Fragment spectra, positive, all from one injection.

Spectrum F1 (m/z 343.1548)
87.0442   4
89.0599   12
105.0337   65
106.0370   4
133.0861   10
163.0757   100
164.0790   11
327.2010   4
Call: Tentatively Di(propylene glycol) dibenzoate, CC(COCC(C)OC(=O)c1ccccc1)OC(=O)c1ccccc1 (C20H22O5, [M+H]+). Likely class: Benzene and substituted derivatives. (p = 0.60). RT = 521 s.
Ranked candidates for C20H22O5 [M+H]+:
Di(propylene glycol) dibenzoate, CC(COCC(C)OC(=O)c1ccccc1)OC(=O)c1ccccc1, p=60%
2-(2-benzoyloxypropoxy)propyl benzoate, CC(COC(=O)c1ccccc1)OCC(C)OC(=O)c1ccccc1, p=11%
3-(3-benzoyloxypropoxy)propyl benzoate, O=C(OCCCOCCCOC(=O)c1ccccc1)c1ccccc1, p=10%
2-(1-benzoyloxypropan-2-yloxy)propyl benzoate, CC(COC(=O)c1ccccc1)OC(C)COC(=O)c1ccccc1, p=9%
other, p=10%

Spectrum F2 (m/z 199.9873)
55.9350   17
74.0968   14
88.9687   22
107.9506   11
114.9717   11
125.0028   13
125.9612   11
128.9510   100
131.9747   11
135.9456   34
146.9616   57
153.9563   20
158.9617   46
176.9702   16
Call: Likely inorganic or metal-containing ion. (p = 0.80). RT = 518 s

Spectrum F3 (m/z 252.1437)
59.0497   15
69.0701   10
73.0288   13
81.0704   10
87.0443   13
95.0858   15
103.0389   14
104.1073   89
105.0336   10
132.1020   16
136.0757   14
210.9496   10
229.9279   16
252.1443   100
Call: Best ion formula, uncertain: C10H22NO6+. A better scan would help confirm this. (p = 0.68). RT = 524 s

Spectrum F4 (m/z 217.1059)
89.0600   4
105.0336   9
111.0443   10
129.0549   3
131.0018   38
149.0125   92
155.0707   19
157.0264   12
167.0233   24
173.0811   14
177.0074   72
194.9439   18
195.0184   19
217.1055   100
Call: By mass alone: 155.0707 C8H11O3+, 111.0443 C6H7O2+. RT = 520 s

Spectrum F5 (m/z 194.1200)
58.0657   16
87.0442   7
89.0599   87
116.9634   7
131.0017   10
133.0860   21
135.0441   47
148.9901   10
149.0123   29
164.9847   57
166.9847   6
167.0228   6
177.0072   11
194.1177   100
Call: C11H16NO2+; most likely C11H15NO2 as [M+H]+. No structure assigned. (p = 0.87). RT = 511 s

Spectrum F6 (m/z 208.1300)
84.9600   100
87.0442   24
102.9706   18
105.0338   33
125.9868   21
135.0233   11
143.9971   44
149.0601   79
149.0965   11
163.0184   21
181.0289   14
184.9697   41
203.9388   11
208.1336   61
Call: By mass alone: 87.0442 C4H7O2+. RT = 520 s

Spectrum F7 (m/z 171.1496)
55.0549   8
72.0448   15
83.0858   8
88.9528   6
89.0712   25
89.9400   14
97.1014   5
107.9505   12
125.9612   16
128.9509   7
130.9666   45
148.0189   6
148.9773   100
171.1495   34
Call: Best ion formula, uncertain: C9H19N2O+. Much of the strong signal is not assigned to this ion. RT = 523 s

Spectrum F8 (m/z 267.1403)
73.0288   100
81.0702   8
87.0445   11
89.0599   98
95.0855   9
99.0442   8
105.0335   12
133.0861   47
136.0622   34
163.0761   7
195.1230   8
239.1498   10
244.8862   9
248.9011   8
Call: By mass alone: 95.0855 C7H11+, 89.0599 C4H9O2+, 87.0445 C4H7O2+, 81.0702 C6H9+, 73.0288 C3H5O2+. Commonly read as 89.0599 (polyethylene glycol unit), though other structures fit. RT = 513 s

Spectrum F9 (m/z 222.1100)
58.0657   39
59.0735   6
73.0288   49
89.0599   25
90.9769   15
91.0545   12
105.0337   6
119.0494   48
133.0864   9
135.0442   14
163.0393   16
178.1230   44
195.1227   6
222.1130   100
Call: C12H16NO3+; most likely C12H15NO3 as [M+H]+. No structure assigned. (p = 0.88). RT = 534 s

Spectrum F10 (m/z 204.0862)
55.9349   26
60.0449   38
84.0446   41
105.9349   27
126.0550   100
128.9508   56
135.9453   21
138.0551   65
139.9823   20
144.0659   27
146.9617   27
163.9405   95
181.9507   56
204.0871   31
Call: Mass differences fit C2H4O2 to 144.0659. Tentatively N-acetylglucosamine, CC(=O)NC1C(O)OC(CO)C(O)C1O or a related isomer (C8H15NO6, [M+H-H2O]+). Much of the strong signal is not assigned to this ion. RT = 515 s

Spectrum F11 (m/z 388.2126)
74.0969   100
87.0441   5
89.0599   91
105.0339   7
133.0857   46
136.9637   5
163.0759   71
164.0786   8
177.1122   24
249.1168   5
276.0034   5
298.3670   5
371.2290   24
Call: Best ion formula, uncertain: C22H30NO5+. (p = 0.64). RT = 520 s

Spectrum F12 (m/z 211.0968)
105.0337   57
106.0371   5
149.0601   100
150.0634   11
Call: Tentatively 2-(2-Hydroxyethoxy)ethyl benzoate, O=C(OCCOCCO)c1ccccc1 or a related isomer (C11H14O4, [M+H]+). Likely class: Benzene and substituted derivatives. (p = 0.52). RT = 521 s.
Ranked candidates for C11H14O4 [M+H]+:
2-(2-Hydroxyethoxy)ethyl benzoate, O=C(OCCOCCO)c1ccccc1, p=45%
other, p=55%

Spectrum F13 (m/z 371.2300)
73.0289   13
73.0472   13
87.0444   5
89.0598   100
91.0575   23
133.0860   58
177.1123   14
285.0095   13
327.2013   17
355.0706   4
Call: Likely Octaethylene glycol, OCCOCCOCCOCCOCCOCCOCCOCCO or a close isomer (C16H34O9, [M+H]+). Likely class: Organooxygen compounds. (p = 0.87). RT = 513 s.
Ranked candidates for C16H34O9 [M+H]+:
Octaethylene glycol, OCCOCCOCCOCCOCCOCCOCCOCCO, p=44%
other, p=56%

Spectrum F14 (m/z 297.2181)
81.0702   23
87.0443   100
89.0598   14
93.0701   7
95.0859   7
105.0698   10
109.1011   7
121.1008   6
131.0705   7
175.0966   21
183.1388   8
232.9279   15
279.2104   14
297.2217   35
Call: By mass alone: 121.1008 C9H13+, 109.1011 C8H13+, 105.0698 C8H9+, 95.0859 C7H11+, 93.0701 C7H9+, 89.0598 C4H9O2+, 87.0443 C4H7O2+, 81.0702 C6H9+. RT = 528 s

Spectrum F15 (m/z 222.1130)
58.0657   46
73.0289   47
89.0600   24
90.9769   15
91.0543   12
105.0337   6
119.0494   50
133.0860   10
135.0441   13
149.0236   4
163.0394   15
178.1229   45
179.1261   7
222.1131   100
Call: Mass differences fit CO2 to 178.1229, C3H9N to 163.0394. Best ion formula, uncertain: C12H16NO3+. (p = 0.61). RT = 524 s

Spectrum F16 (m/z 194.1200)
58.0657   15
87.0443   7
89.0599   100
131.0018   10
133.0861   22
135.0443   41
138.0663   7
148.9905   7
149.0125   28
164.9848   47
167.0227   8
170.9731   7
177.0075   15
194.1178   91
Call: C11H16NO2+; most likely C11H15NO2 as [M+H]+. No structure assigned. (p = 0.87). RT = 533 s

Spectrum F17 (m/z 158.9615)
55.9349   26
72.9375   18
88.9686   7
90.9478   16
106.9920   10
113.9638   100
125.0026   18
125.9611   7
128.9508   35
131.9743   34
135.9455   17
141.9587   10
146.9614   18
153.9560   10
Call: Likely inorganic or metal-containing ion. (p = 0.80). RT = 509 s

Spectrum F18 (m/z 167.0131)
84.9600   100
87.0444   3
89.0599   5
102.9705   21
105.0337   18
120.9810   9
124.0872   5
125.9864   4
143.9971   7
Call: Likely inorganic or metal-containing ion. (p = 0.80). RT = 529 s

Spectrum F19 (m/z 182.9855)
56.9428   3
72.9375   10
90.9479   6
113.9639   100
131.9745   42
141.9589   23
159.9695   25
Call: Likely inorganic or metal-containing ion. (p = 0.80). RT = 535 s

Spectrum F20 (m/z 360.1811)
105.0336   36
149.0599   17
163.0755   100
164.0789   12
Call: Tentatively Di(propylene glycol) dibenzoate, CC(COCC(C)OC(=O)c1ccccc1)OC(=O)c1ccccc1 (C20H22O5, [M+NH4]+). Likely class: Benzene and substituted derivatives. (p = 0.63). RT = 509 s.
Ranked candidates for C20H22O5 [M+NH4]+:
Di(propylene glycol) dibenzoate, CC(COCC(C)OC(=O)c1ccccc1)OC(=O)c1ccccc1, p=63%
2-(2-benzoyloxypropoxy)propyl benzoate, CC(COC(=O)c1ccccc1)OCC(C)OC(=O)c1ccccc1, p=14%
2-(1-benzoyloxypropan-2-yloxy)propyl benzoate, CC(COC(=O)c1ccccc1)OC(C)COC(=O)c1ccccc1, p=6%
3-(3-benzoyloxypropoxy)propyl benzoate, O=C(OCCCOCCCOC(=O)c1ccccc1)c1ccccc1, p=4%
other, p=13%

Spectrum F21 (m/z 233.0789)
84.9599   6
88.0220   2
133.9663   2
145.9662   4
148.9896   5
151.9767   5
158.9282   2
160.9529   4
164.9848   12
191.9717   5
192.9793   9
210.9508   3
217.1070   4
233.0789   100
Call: Likely inorganic or metal-containing ion. A better scan would help confirm this. (p = 0.78). RT = 531 s

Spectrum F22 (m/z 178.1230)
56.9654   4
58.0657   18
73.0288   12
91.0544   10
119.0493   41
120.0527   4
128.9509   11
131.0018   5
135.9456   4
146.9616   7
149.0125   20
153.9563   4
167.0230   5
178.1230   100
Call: Mass differences fit C3H9N to 119.0493. Tentatively trimethyl(phenacyl)azanium, C[N+](C)(C)CC(=O)c1ccccc1 or a related isomer (C11H16NO, [M]+). (p = 0.51). RT = 528 s.
Ranked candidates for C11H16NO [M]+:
trimethyl(phenacyl)azanium, C[N+](C)(C)CC(=O)c1ccccc1, p=43%
other, p=57%

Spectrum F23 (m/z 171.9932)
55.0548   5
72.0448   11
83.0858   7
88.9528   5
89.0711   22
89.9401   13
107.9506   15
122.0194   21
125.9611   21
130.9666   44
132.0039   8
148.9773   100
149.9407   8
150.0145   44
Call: Likely inorganic or metal-containing ion. (p = 0.80). RT = 526 s

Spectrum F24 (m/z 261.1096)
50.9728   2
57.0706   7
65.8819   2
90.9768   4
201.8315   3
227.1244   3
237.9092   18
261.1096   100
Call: Likely inorganic or metal-containing ion. A better scan would help confirm this. (p = 0.78). RT = 534 s

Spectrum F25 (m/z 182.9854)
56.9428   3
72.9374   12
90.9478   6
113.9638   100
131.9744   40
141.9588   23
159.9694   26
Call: Likely inorganic or metal-containing ion. (p = 0.80). RT = 514 s

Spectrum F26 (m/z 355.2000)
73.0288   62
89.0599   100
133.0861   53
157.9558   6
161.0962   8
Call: By mass alone: 89.0599 C4H9O2+, 73.0288 C3H5O2+. Commonly read as 89.0599 (polyethylene glycol unit), though other structures fit. RT = 521 s

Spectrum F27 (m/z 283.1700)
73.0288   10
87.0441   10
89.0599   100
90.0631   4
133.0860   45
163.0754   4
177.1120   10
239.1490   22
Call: By mass alone: 89.0599 C4H9O2+, 87.0441 C4H7O2+, 73.0288 C3H5O2+. Commonly read as 89.0599 (polyethylene glycol unit), though other structures fit. RT = 510 s

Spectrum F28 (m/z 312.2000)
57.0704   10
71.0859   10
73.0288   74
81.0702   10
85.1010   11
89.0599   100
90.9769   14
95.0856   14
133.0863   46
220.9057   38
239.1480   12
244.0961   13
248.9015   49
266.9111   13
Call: C13H30NO7+; most likely C13H26O7 as [M+NH4]+. No structure assigned. (p = 0.88). RT = 515 s.
Ranked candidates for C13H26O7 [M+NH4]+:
O=CCCOCCOCCOCCOCCOCCO (in silico), p=17%
OCCOCCOCCOCCOCCOCC1CO1, p=6%
other, p=77%

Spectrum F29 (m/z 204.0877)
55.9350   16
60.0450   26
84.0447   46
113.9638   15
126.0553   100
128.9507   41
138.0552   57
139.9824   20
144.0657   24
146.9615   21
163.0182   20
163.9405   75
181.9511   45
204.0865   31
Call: Mass differences fit C2H4O2 to 144.0657. Tentatively N-acetylglucosamine, CC(=O)NC1C(O)OC(CO)C(O)C1O or a related isomer (C8H15NO6, [M+H-H2O]+). RT = 535 s

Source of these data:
Source: Homo sapiens
Acquired on: Q Exactive
Extract: ethanol-water (9:1)
Method: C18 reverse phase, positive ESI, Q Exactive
Material: feces
Time: day 3
Keywords: SEED, untargeted metabolomics, fecal
Repository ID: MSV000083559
